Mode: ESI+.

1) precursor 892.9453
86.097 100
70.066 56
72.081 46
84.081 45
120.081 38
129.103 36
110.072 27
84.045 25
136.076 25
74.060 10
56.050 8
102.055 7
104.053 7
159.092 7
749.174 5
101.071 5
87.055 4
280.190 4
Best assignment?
Low-mass fragments fit 159.092 C10H11N2+, 136.076 C8H10NO+, 120.081 C8H10N+, 110.072 C5H8N3+, 102.055 C4H8NO2+, 86.097 C5H12N+, 84.081 C5H10N+, 84.045 C4H6NO+, 74.060 C3H8NO+, 72.081 C4H10N+, 70.066 C4H8N+, 56.050 C3H6N+. Formula: undetermined. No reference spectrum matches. RT = 5.5 min

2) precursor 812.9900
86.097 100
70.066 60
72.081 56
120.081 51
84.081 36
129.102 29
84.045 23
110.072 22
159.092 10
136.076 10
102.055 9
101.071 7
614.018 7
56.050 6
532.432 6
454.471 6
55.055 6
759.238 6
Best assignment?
Low-mass fragments fit 159.092 C10H11N2+, 136.076 C8H10NO+, 120.081 C8H10N+, 110.072 C5H8N3+, 102.055 C4H8NO2+, 101.071 C4H9N2O+, 86.097 C5H12N+, 84.081 C5H10N+, 84.045 C4H6NO+, 72.081 C4H10N+, 70.066 C4H8N+, 56.050 C3H6N+, 55.055 C4H7+. Formula: undetermined. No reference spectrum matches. RT = 5.6 min

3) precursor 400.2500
100.112 100 C6H14N+
381.385 79
382.388 47
400.253 35 C21H38NO4S+ (precursor)
95.086 29 C7H11+
117.139 24
382.243 22 C21H36NO3S+ (H2O lost)
336.234 12
81.070 12 C6H9+
354.245 11 C20H36NO2S+ (CH2O2 lost)
55.055 10 C4H7+
121.102 9 C9H13+
83.086 9 C6H11+
109.101 7 C8H13+
147.117 7 C11H15+
159.118 7
161.133 7 C12H17+
76.022 6 C2H6NS+
What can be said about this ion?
Best ion formula, uncertain: C21H38NO4S+. This scan alone may not settle the call. Confidence 0.78. RT = 5.4 min

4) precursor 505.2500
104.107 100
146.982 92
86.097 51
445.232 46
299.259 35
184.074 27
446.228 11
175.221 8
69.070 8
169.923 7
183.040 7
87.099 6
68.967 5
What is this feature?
Low-mass fragments fit 104.107 C5H14NO+, 86.097 C5H12N+, 69.070 C5H9+. Formula: undetermined. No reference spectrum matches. RT = 5.8 min

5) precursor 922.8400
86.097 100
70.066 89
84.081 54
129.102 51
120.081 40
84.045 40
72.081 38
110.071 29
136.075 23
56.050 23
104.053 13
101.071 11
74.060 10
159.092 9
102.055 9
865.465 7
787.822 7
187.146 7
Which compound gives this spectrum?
Low-mass fragments fit 159.092 C10H11N2+, 120.081 C8H10N+, 110.071 C5H8N3+, 102.055 C4H8NO2+, 101.071 C4H9N2O+, 86.097 C5H12N+, 84.081 C5H10N+, 84.045 C4H6NO+, 74.060 C3H8NO+, 72.081 C4H10N+, 70.066 C4H8N+, 56.050 C3H6N+. Formula: undetermined. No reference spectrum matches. RT = 5.5 min

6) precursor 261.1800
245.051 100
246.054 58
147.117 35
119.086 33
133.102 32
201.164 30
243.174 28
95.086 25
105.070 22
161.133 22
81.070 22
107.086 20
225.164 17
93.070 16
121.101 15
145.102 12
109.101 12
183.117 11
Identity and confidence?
Low-mass fragments fit 109.101 C8H13+, 95.086 C7H11+, 81.070 C6H9+. Formula: undetermined. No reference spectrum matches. RT = 5.7 min

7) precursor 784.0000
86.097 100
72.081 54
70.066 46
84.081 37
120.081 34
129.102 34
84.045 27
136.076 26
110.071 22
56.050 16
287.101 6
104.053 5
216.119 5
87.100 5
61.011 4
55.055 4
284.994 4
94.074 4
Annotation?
Low-mass fragments fit 136.076 C8H10NO+, 120.081 C8H10N+, 110.071 C5H8N3+, 86.097 C5H12N+, 84.081 C5H10N+, 84.045 C4H6NO+, 72.081 C4H10N+, 70.066 C4H8N+, 56.050 C3H6N+. Formula: undetermined. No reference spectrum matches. RT = 5.5 min

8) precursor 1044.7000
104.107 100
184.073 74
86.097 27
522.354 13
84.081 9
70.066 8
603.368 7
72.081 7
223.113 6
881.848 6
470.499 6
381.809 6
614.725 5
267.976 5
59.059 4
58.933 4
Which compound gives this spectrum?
Low-mass fragments fit 104.107 C5H14NO+, 86.097 C5H12N+, 84.081 C5H10N+, 72.081 C4H10N+, 70.066 C4H8N+. Formula: undetermined. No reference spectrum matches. RT = 6.4 min

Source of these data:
Organism or sample type: Mus musculus
Acquired on: Q Exactive
Extract: methanol-water (1:1)
Method: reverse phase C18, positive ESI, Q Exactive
Dataset: ABX 3D Mouse Plates 1-16
Keywords: 3DMouse
